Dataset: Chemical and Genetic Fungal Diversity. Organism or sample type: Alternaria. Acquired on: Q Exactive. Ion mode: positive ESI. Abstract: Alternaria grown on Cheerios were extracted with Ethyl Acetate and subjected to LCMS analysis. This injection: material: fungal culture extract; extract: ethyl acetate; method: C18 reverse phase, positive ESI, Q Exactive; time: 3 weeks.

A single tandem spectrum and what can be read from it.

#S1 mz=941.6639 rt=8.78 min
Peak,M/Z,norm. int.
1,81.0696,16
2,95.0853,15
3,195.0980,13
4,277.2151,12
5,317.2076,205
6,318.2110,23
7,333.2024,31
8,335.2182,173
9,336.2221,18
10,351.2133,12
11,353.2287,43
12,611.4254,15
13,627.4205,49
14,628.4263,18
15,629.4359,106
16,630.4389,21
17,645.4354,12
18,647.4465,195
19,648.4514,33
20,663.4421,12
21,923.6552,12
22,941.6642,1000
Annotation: Low-mass fragments fit 95.0853 C7H11+, 81.0696 C6H9+.
